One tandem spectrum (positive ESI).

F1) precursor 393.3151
{(57.0705 5.62%) C4H9+ / (69.0700 5.90%) C5H9+ / (71.0859 14.53%) C5H11+ / (83.0855 7.59%) C6H11+ / (85.1013 6.70%) C6H13+ / (97.1006 5.86%) C7H13+ / (109.0280 5.87%) / (109.1013 5.91%) C8H13+ / (115.0390 4.29%) / (123.1162 5.14%) C9H15+ / (127.0390 55.62%) / (157.1006 6.21%) C12H13+ / (173.0955 4.21%) C12H13O+ / (183.1013 6.90%) / (195.1160 5.88%) C15H15+ / (197.1153 5.32%) / (197.1323 5.07%) C15H17+ / (209.1318 5.94%) C16H17+ / (225.1472 6.01%) / (227.1424 6.85%) C16H19O+ / (281.2095 4.38%) / (393.3133 100.00%) C28H41O+ (precursor)}
ID: Likely formula C28H40O ([M+H]+, ion C28H41O+). A better scan would help confirm this. Confidence 0.84. tR 9.5 min.
Possible structures for C28H40O [M+H]+ (probability): ergosta-4,6,8,22-tetraen-3-one, CC(C)C(C)C=CC(C)C1CCC2C3=C(CCC21C)C1(C)CCC(=O)C=C1C=C3 (0.30) | Cc1c2c(cc3c1CCC1(C)C3CCC1C(C)C=CC(C)C(C)C)CCC(=O)C2 (in silico) (0.03) | not listed (0.67)

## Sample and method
Source given for the study: environmental samples
Instrument: Q Exactive
Study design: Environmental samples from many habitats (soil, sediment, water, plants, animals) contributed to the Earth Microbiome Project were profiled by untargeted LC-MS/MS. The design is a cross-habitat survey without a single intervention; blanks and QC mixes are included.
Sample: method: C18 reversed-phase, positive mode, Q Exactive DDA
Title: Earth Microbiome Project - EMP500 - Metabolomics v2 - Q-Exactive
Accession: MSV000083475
